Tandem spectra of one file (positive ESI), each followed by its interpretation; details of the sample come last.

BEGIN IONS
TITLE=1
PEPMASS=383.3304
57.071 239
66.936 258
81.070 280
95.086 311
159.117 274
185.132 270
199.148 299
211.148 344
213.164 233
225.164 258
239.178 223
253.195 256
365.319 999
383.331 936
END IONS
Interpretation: The ion is C27H43O+. Likely class: Steroids and steroid derivatives. It comes off at 19.3 min.
Structure candidates, most likely first: CC(C)CCCC(C)C1CCC2C3C(=O)CC4CC(O)CCC4(C)C3CC(O)C12C as [M+H-2H2O]+: 7%; CC(C)CCCC(C)C1CC=C2C3=C(CCC21C)C1(C)CCC(O)CC1=CC3 as [M+H]+: 4%; none of these: 89%

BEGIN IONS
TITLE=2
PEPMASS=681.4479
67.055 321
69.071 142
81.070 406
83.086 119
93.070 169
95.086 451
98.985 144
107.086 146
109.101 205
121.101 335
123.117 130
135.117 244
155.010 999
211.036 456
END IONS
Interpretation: Fragments with one fitting formula: 95.086 C7H11+, 81.070 C6H9+, 67.055 C5H7+. Ranked ion formulas (unconfirmed): C38H66O8P+ (97% of fragment height). If right, neutral C38H65O8P, [M+H]+. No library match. It comes off at 19.2 min.

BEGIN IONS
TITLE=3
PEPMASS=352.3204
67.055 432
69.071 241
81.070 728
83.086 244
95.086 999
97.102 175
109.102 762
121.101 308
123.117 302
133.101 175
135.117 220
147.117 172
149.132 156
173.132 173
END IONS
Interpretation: Likely formula C22H38O2 ([M+NH4]+, ion C22H42NO2+). Likely class: Fatty Acyls. It comes off at 19.5 min.

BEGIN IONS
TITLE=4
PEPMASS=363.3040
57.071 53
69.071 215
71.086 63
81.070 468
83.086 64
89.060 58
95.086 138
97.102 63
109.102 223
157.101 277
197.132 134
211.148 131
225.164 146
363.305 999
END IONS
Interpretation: Ion formula probably C27H39+. It comes off at 19.5 min.

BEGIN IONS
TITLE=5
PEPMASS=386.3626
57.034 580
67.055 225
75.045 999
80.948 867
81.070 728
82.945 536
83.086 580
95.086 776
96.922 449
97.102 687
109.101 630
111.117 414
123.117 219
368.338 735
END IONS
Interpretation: Main product ions: 109.101 C8H13+, 97.102 C7H13+, 95.086 C7H11+, 81.070 C6H9+, 75.045 C3H7O2+, 57.034 C3H5O+. Likely formula C23H44O3 ([M+NH4]+, ion C23H48NO3+). It comes off at 18.8 min.

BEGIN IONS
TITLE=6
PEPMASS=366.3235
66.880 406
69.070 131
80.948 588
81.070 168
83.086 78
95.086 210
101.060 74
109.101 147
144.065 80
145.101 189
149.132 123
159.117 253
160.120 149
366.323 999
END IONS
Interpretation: The ion is C27H41+. What was isolated is the M+1 isotope of that ion. It comes off at 19.9 min.

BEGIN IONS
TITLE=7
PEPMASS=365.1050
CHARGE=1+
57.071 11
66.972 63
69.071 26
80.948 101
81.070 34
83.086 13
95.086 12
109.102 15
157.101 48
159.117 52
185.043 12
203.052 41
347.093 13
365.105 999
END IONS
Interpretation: Neutral losses: C6H10O5 to 203.052, C6H12O6 to 185.043. Assigned ions: 203.052 C6H12NaO6+, 109.102 C8H13+, 81.070 C6H9+, 69.071 C5H9+. Ion formula probably C12H22NaO11+. Likely class: Organooxygen compounds. It comes off at 19.4 min.

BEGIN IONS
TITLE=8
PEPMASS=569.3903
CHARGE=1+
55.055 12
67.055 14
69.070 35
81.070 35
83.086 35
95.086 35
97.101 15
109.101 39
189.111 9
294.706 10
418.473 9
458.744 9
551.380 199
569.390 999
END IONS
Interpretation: Fragments with one fitting formula: 109.101 C8H13+, 95.086 C7H11+, 69.070 C5H9+. No confident formula. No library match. It comes off at 18.9 min.

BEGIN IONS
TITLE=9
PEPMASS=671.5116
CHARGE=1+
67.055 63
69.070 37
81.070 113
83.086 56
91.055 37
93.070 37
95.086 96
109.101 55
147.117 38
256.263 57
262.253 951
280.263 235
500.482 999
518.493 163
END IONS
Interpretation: Ion formula probably C37H72N2O6P+. It comes off at 19.6 min.

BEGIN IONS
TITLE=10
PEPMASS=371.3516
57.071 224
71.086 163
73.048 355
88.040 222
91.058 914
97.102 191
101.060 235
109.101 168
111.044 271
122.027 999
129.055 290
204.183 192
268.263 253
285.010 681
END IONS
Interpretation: Fragments with one fitting formula: 129.055 C6H9O3+, 111.044 C6H7O2+, 101.060 C5H9O2+. No confident formula. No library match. It comes off at 19.1 min.

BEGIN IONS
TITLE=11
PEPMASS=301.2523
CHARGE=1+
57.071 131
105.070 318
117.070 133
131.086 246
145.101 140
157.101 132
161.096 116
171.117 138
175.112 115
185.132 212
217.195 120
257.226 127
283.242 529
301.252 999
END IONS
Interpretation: Neutral losses: H2O to 283.242. The ion is C21H33O+. It comes off at 19.6 min.

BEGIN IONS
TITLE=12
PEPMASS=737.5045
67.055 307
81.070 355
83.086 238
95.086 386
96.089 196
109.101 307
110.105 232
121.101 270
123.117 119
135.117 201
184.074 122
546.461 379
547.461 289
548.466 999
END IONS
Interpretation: Fragments with one fitting formula: 109.101 C8H13+, 95.086 C7H11+, 81.070 C6H9+. No confident formula. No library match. It comes off at 19.5 min.

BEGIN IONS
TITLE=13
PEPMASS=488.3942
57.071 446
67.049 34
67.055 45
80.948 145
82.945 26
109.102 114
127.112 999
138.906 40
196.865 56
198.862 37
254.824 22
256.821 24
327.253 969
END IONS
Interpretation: Ion formula probably C27H54NO6+. It comes off at 19.5 min.

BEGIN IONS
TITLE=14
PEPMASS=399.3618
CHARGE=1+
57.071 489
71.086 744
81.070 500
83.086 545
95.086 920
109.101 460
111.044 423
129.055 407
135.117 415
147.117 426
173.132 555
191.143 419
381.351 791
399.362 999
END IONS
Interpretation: Likely formula C28H46O ([M+H]+, ion C28H47O+). Likely class: Steroids and steroid derivatives. It comes off at 19.6 min.
Structure candidates for C28H46O [M+H]+, most likely first: CC(C)CC=CC(C)C1CCC2C3=CCC4C(C)C(O)CCC4(C)C3CCC21C: 17%; 27-Nor-4alpha-methyl-5alpha-ergosta-8(14),22-dien-3beta-ol, CCC(C)C=CC(C)C1CCC2=C3CCC4C(C)C(O)CCC4(C)C3CCC21C: 5%; episterol, C=C(CCC(C)C1CCC2C3=CCC4CC(O)CCC4(C)C3CCC21C)C(C)C: 3%; none of these: 75%

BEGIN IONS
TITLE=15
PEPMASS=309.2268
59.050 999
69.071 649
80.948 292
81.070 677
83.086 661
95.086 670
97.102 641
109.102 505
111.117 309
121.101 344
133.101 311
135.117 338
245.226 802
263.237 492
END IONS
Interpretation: Peaks explained: 95.086 C7H11+, 81.070 C6H9+, 59.050 C3H7O+. Ion formula probably C15H33O6+. It comes off at 19.2 min.

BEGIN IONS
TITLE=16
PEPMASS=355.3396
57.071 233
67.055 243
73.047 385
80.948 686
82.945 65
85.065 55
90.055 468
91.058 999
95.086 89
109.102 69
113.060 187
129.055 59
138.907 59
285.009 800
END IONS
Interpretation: Ion formula probably C22H44NO2+. What was isolated is the M+1 isotope of that ion. It comes off at 19.6 min.

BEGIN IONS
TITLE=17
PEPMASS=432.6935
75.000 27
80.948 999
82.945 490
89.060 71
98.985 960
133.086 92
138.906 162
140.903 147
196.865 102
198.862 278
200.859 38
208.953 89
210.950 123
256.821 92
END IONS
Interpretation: Reads as inorganic or metal-containing ion. It comes off at 19.3 min.

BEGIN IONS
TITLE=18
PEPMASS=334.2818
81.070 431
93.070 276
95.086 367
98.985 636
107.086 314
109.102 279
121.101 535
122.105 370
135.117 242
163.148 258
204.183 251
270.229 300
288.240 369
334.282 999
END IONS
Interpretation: Neutral losses: C2H6O to 288.240. Fragments with one fitting formula: 107.086 C8H11+, 95.086 C7H11+, 81.070 C6H9+. No confident formula. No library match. It comes off at 18.8 min.

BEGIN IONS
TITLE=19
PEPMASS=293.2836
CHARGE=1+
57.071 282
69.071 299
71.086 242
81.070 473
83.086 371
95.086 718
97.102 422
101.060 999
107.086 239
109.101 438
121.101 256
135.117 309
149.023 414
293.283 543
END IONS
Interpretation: Fragments with one fitting formula: 109.101 C8H13+, 95.086 C7H11+, 81.070 C6H9+. No confident formula. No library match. It comes off at 19.0 min.

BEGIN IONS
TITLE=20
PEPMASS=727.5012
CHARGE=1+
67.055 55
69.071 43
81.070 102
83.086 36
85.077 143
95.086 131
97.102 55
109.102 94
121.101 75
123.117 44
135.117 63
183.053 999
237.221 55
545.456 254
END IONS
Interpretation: Tentatively the lipid PE 32:3 (C37H68NO8P, [M+CH3CN+H]+). This ion alone may not settle the call. It comes off at 20.0 min.

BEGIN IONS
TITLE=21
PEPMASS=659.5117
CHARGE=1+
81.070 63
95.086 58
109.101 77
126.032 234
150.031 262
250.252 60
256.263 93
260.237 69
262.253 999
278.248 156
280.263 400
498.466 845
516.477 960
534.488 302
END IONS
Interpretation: Ion formula probably C36H72N2O6P+. It comes off at 18.7 min.

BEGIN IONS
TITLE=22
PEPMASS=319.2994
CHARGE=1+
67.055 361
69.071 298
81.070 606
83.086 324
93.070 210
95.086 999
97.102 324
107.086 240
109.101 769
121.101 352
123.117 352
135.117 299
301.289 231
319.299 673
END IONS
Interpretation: Neutral losses: H2O to 301.289. Likely formula C22H40O2 ([M+H-H2O]+, ion C22H39O+). Likely class: Fatty Acyls. It comes off at 19.6 min.

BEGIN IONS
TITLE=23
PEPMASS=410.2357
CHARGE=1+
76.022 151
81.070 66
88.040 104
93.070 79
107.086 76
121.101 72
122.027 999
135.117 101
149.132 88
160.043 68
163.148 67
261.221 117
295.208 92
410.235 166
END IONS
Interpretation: Ion formula probably C22H36NO4S+. It comes off at 19.2 min.

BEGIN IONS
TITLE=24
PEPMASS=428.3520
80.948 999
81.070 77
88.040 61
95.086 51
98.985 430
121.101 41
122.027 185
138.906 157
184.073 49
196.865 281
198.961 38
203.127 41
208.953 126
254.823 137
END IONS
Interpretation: Fragments with one fitting formula: 95.086 C7H11+, 88.040 C3H6NO2+, 81.070 C6H9+. No confident formula. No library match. It comes off at 19.3 min.

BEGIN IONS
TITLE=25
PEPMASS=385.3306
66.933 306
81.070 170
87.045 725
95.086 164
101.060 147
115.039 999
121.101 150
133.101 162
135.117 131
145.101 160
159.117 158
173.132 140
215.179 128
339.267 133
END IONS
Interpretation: Fragment formulas: 145.101 C11H13+, 133.101 C10H13+, 115.039 C5H7O3+, 95.086 C7H11+, 87.045 C4H7O2+, 81.070 C6H9+. Ion formula probably C23H45O4+. It comes off at 19.8 min.

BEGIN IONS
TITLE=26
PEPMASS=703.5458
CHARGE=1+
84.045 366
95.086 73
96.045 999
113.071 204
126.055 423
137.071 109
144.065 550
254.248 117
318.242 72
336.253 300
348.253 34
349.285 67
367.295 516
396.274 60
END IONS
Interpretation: Fragments with one fitting formula: 144.065 C6H10NO3+, 126.055 C6H8NO2+, 96.045 C5H6NO+. No confident formula. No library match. It comes off at 18.9 min.

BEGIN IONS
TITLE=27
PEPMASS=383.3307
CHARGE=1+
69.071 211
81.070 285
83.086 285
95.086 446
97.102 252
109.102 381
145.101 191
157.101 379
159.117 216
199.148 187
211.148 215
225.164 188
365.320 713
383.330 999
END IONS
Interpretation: The ion is C27H43O+. Likely class: Steroids and steroid derivatives. It comes off at 18.7 min.

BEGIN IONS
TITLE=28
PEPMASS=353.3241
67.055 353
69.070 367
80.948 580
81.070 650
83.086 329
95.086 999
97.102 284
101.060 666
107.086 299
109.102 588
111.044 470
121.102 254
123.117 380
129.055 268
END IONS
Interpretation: Probably FA 22:3, C22H38O2, as [M+NH4]+. What was isolated is the M+1 isotope of that ion. It comes off at 19.5 min.

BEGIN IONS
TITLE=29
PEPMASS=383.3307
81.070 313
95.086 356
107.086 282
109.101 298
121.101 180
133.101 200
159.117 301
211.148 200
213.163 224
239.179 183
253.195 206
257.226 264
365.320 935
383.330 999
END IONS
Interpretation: Peaks explained: 159.117 C12H15+, 109.101 C8H13+, 95.086 C7H11+, 81.070 C6H9+. The ion is C27H43O+. Likely class: Steroids and steroid derivatives. It comes off at 19.8 min.
Structure candidates, most likely first: 7-dehydrodesmosterol, CC(C)=CCCC(C)C1CCC2C3=CC=C4CC(O)CCC4(C)C3CCC21C as [M+H]+: 10%; 7alpha,25-dihydroxycholesterol, CC(CCCC(C)(C)O)C1CCC2C3C(O)C=C4CC(O)CCC4(C)C3CCC12C as [M+H-2H2O]+: 6%; none of these: 84%

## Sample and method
Organism listed for the study: Bathymodiolus antarcticus|1684310
Instrument: Q Exactive
Preparation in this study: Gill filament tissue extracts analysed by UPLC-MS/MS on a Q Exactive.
Study design: Spatial metabolomics of deep-sea mussel gill tissue hosting intracellular symbiotic bacteria. The UPLC-MS/MS assay profiles gill filament extracts from several Bathymodiolus and related mussel species, alongside blanks.
Sample: material: gill filament
Data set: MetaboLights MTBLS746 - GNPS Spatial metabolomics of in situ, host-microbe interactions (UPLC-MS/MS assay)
Tags: GNPS Metabolomics MetaboLights
Accession: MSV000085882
